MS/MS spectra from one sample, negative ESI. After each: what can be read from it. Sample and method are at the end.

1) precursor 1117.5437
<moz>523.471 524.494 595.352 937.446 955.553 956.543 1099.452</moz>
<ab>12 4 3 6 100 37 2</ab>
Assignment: Best ion formula, uncertain: C54H85O24-. This scan alone may not settle the call. tR 3249 s. CE 35.

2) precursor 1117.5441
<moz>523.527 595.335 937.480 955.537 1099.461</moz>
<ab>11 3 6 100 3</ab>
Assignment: Best ion formula, uncertain: C54H85O24-. This scan alone may not settle the call. tR 3251 s. CE 35.

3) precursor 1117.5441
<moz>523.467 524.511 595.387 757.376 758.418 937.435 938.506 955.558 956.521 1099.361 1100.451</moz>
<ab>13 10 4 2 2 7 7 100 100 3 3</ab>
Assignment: Best ion formula, uncertain: C54H85O24-. This scan alone may not settle the call. tR 3251 s. CE 35.

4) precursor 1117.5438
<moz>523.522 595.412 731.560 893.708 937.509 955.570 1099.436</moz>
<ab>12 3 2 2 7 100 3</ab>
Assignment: Best ion formula, uncertain: C54H85O24-. This scan alone may not settle the call. tR 3253 s. CE 35.

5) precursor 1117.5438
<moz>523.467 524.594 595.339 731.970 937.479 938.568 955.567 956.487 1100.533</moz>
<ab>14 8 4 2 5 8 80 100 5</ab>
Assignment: Ion C54H85O24-, likely [M-H]- of C54H86O24; structure open. (p = 0.74). tR 3254 s. CE 35.
Peak assignments: 937.479 C48H73O18- | 955.567 C50H83O17- | 956.487 C44H76O22-•
Ranked candidates for C54H86O24 [M-H]-: Calendulaglycoside A, CC1(C)CCC2(C(=O)OC3OC(CO)C(O)C(O)C3O)CCC3(C)C(=CCC4C5(C)CCC(OC6OC(C(=O)O)C(O)C(OC7OC(CO)C(O)C(O)C7O)C6OC6OC(CO)C(O)C(O)C6O)C(C)(C)C5CCC43C)C2C1, p=17% | CC1(C)CCC2(C(=O)OC3OC(CO)C(O)C(O)C3O)CCC3(C)C(=CCC4C5(C)CCC(OC6OC(C(=O)O)C(OC7OC(CO)C(O)C(O)C7O)C(O)C6OC6OC(CO)C(O)C(O)C6O)C(C)(C)C5CCC43C)C2C1, p=5% | Sandrosaponin IX, CC1(C)CCC2(C(=O)OC3OC(CO)C(O)C(O)C3O)CCC3(C)C(=CCC4C5(C)CCC(OC6OC(C(=O)O)C(O)C(O)C6OC6OC(CO)C(O)C(O)C6OC6OC(CO)C(O)C(O)C6O)C(C)(C)C5CCC43C)C2C1, p=4% | none of these, p=74%

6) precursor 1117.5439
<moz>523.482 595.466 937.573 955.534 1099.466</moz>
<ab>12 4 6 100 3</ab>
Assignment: Best ion formula, uncertain: C54H85O24-. This scan alone may not settle the call. tR 3256 s. CE 35.

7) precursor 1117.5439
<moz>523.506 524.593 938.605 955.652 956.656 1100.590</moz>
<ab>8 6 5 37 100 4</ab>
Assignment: Best ion formula, uncertain: C54H85O24-. This scan alone may not settle the call. Some main peaks are unassigned, so the spectrum may be mixed. tR 3257 s. CE 35.

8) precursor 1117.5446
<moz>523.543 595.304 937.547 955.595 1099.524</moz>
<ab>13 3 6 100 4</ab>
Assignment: Best ion formula, uncertain: C54H85O24-. This scan alone may not settle the call. Some main peaks are unassigned, so the spectrum may be mixed. tR 3258 s. CE 35.

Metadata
Listed for the study as a whole: Petroselinum crispum, blank sample
Instrument: LTQ-FT (Thermo Fisher Scientific)
Sample: cultivar: Paramount; tissue: root; treatment: cultivation shelf grown; organism: Petroselinum crispum
Study: LC-MS analysis of parsley
